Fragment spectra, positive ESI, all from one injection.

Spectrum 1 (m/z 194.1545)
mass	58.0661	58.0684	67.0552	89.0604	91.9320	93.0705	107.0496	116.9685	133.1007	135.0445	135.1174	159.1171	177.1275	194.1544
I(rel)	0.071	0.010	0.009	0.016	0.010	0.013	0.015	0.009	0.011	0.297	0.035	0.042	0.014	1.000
C12H20NO+; most likely C12H19NO as [M+H]+. No structure assigned. Retention time: 10.0 min.

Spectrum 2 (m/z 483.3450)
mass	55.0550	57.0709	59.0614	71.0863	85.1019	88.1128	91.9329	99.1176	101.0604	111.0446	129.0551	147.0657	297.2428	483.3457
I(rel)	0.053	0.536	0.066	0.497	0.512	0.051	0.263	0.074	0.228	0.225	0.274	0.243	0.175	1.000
[M+Na]+ of C29H48O4; a weak lead is 2-O-(8-methylnonyl) 1-O-undecyl benzene-1,2-dicarboxylate, CCCCCCCCCCCOC(=O)c1ccccc1C(=O)OCCCCCCCC(C)C or something close to it. Another ion of the same compound would help confirm this. (p = 0.51). Retention time: 10.0 min.

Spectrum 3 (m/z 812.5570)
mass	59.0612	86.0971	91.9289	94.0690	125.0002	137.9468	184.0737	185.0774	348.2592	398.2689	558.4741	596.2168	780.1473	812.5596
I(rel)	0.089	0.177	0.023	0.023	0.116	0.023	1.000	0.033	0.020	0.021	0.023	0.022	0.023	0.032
Fragments with one fitting formula: 86.0971 C5H12N+, 59.0612 C2H7N2+. Retention time: 10.0 min.

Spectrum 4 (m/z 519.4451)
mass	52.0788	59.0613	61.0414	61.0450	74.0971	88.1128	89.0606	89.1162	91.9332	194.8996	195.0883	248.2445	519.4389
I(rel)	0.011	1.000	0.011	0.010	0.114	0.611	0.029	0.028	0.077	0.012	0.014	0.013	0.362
Fragments with one fitting formula: 88.1128 C5H14N+, 74.0971 C4H12N+, 59.0613 C2H7N2+. Retention time: 10.0 min.

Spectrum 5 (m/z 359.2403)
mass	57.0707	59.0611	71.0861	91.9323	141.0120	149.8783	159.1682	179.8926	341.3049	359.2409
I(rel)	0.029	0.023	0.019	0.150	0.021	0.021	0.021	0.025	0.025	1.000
Ion formula C17H36NaO6+; adduct and structure open. Another ion of the same compound would help confirm this. Retention time: 10.1 min.

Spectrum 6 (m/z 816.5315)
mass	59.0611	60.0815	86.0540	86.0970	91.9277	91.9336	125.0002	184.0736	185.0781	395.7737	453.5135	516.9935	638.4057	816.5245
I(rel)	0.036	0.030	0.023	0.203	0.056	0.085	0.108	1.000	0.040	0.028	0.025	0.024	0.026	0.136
Best ion formula, uncertain: C41H80NNaO11P+. Another ion of the same compound would help confirm this. (p = 0.67). Retention time: 10.1 min.

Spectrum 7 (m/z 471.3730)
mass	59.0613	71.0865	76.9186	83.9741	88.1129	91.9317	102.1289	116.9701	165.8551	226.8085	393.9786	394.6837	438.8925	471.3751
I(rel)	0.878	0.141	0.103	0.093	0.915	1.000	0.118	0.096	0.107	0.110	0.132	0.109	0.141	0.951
Best ion formula, uncertain: C27H51O6+. Another ion of the same compound would help confirm this. Retention time: 10.1 min.

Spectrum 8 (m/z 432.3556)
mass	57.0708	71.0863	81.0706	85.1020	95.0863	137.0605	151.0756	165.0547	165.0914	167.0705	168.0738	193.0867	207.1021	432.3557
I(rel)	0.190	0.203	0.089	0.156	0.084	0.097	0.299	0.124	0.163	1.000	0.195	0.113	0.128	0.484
Best ion formula, uncertain: C28H47O3+. What was isolated is the M+1 isotope of that ion. (p = 0.71). Retention time: 10.1 min.

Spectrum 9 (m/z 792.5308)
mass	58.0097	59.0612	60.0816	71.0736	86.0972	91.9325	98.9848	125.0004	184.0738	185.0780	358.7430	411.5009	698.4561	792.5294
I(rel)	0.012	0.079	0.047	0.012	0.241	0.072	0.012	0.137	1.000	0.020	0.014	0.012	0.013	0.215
Fragments with one fitting formula: 86.0972 C5H12N+, 59.0612 C2H7N2+. Retention time: 10.1 min.

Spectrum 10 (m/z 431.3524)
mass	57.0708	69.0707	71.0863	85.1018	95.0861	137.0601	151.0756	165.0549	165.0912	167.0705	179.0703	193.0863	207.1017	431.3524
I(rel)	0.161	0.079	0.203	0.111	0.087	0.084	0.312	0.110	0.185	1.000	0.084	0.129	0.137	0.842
C28H47O3+; most likely C28H46O3 as [M+H]+. No structure assigned. Class: Prenol lipids. (p = 0.76). Retention time: 10.2 min.
Candidates for C28H46O3 [M+H]+, with the chance of each: CC(=CCC1=C(O)C(C)=C(C)C(=O)C1=O)CCCC(C)CCCC(C)CCCC(C)C: 25% | CC1=C(C)C2=C(CCC(C)(CCCC(C)CCCC(C)CCCC(C)C)O2)C(=O)C1=O: 19% | 2-hexadecyl-2,7,8-trimethyl-3,4-dihydrochromene-5,6-dione, CCCCCCCCCCCCCCCCC1(C)CCC2=C(O1)C(C)=C(C)C(=O)C2=O: 3% | not listed: 53%

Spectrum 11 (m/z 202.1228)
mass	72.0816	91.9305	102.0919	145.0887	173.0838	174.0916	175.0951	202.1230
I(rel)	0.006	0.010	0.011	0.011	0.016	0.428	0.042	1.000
[M+H]+ of C13H15NO; best candidate, uncertain: 6-ethoxy-2,4-dimethylquinoline, CCOc1ccc2nc(C)cc(C)c2c1. (p = 0.66). Retention time: 10.2 min.
Candidates for C13H15NO [M+H]+, with the chance of each: 6-ethoxy-2,4-dimethylquinoline, CCOc1ccc2nc(C)cc(C)c2c1: 66% | not listed: 34%

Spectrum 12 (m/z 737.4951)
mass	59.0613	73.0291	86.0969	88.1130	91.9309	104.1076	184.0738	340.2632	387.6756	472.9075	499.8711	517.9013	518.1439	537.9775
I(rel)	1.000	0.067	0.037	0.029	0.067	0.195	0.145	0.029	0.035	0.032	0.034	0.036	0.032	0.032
Tentatively the lipid SM 34:3;O2 (C39H75N2O6P, [M+K]+). Another ion of the same compound would help confirm this. (p = 0.52). Retention time: 10.2 min.

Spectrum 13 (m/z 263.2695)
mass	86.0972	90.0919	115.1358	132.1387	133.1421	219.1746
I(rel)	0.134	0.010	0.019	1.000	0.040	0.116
Best ion formula, uncertain: C14H35N2O2+. (p = 0.78). Retention time: 10.3 min.

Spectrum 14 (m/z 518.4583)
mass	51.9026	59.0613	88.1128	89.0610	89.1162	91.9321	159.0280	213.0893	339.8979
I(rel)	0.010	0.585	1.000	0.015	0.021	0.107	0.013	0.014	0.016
Fragments with one fitting formula: 88.1128 C5H14N+, 59.0613 C2H7N2+. Retention time: 10.4 min.

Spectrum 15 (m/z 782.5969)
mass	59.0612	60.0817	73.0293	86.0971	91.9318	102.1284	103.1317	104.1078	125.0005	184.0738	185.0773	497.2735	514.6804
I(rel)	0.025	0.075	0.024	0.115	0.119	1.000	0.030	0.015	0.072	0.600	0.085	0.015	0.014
Fragments with one fitting formula: 102.1284 C6H16N+, 86.0971 C5H12N+, 60.0817 C3H10N+. Retention time: 10.5 min.

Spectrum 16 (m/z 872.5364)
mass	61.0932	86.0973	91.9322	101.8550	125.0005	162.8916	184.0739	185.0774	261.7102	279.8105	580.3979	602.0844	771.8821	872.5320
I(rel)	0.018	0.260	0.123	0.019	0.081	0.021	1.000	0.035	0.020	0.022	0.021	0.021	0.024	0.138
Best ion formula, uncertain: C47H80NNaO10P+. Another ion of the same compound would help confirm this. (p = 0.86). Retention time: 10.5 min.

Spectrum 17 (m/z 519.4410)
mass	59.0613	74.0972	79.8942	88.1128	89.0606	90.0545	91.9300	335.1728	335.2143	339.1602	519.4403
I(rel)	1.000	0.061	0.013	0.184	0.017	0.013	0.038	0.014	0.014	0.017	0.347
Ion formula C31H60NaO4+; adduct and structure open. Another ion of the same compound would help confirm this. Much of the strong signal is not assigned to this ion. Retention time: 10.5 min.

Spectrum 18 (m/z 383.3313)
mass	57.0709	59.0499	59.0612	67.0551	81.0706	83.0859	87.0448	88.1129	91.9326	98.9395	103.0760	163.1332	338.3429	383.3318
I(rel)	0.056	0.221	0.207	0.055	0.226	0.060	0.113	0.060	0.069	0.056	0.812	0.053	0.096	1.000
Fragments with one fitting formula: 88.1129 C5H14N+, 87.0448 C4H7O2+, 83.0859 C6H11+, 81.0706 C6H9+, 67.0551 C5H7+, 59.0612 C2H7N2+, 59.0499 C3H7O+, 57.0709 C4H9+. Retention time: 10.5 min.

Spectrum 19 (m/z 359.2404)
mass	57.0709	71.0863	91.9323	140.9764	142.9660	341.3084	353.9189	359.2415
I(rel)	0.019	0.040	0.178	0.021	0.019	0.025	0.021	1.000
Ion formula C17H36NaO6+; adduct and structure open. Another ion of the same compound would help confirm this. Retention time: 10.6 min.

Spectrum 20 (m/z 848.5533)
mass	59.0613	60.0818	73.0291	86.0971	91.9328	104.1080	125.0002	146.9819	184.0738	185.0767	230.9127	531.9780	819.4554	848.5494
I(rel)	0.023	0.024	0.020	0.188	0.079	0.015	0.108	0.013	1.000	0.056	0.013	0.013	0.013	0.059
Tentatively the lipid PC 38:4 (C46H84NO8P, [M+K]+). Another ion of the same compound would help confirm this. (p = 0.67). Retention time: 10.6 min.

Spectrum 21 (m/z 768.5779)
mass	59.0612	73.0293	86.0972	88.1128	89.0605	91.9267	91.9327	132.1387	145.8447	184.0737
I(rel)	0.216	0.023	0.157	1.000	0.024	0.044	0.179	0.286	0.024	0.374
Fragments with one fitting formula: 132.1387 C7H18NO+, 88.1128 C5H14N+, 86.0972 C5H12N+, 59.0612 C2H7N2+. Retention time: 10.6 min.

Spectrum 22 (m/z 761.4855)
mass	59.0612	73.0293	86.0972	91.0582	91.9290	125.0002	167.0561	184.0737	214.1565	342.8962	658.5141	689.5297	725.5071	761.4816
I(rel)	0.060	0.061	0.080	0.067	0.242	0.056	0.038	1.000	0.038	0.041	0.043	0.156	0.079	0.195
Fragments with one fitting formula: 86.0972 C5H12N+, 73.0293 C3H5O2+, 59.0612 C2H7N2+. Retention time: 10.6 min.

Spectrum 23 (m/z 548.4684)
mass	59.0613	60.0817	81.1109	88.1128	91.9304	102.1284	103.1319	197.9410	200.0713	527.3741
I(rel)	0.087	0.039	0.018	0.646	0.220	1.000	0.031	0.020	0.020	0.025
Ranked ion formulas (unconfirmed): C34H62NO4+ 0.48. Fragments with one fitting formula: 102.1284 C6H16N+, 88.1128 C5H14N+, 59.0613 C2H7N2+. Retention time: 10.6 min.

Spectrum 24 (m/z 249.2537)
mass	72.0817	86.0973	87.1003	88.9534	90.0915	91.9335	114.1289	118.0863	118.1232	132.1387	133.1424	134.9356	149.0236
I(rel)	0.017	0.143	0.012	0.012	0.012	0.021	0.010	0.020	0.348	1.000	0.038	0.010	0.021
Fragments with one fitting formula: 132.1387 C7H18NO+, 118.1232 C6H16NO+. Retention time: 10.6 min.

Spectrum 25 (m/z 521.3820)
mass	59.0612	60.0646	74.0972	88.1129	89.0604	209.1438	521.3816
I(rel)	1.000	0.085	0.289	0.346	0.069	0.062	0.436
Ion formula C29H54NaO6+; adduct and structure open. This scan alone may not settle the call. Much of the strong signal is not assigned to this ion. Retention time: 10.6 min.

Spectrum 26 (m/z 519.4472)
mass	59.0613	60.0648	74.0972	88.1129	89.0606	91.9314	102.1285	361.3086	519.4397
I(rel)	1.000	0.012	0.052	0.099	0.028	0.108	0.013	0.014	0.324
Fragments with one fitting formula: 88.1129 C5H14N+, 74.0972 C4H12N+, 59.0613 C2H7N2+. Retention time: 10.7 min.

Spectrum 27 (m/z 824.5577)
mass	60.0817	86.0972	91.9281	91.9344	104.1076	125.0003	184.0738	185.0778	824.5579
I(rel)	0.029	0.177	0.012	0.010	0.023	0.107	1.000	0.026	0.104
Probably PC 36:2, C44H84NO8P, as [M+K]+. Another ion of the same compound would help confirm this. (p = 0.85). Retention time: 10.7 min.

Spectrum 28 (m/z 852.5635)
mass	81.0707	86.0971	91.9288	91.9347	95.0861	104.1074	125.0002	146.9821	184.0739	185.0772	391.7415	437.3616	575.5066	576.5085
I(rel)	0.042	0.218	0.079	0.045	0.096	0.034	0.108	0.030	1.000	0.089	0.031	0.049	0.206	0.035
Ion formula C43H83NO13P+; adduct and structure open. This scan alone may not settle the call. (p = 0.95). Retention time: 10.7 min.

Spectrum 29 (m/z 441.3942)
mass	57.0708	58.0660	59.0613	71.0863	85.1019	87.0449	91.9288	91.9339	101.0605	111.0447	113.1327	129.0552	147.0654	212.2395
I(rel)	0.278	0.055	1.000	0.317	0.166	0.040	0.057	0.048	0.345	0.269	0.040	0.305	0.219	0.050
C27H53O4+; most likely C27H52O4 as [M+H]+. No structure assigned. Class: Fatty Acyls. (p = 0.88). Retention time: 10.7 min.
Candidates for C27H52O4 [M+H]+, with the chance of each: CCCCCCCCCCCCCOC(=O)CCCCC(=O)OCCCCCCCC (in silico): 14% | not listed: 86%

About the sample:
Organism or sample type: Homo sapiens
Acquired on: Q-Exactive
Preparation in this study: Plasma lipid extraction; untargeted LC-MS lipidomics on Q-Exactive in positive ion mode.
Clinical group: normal control
Material: plasma
Method: positive mode LC-MS, Q-Exactive
Study: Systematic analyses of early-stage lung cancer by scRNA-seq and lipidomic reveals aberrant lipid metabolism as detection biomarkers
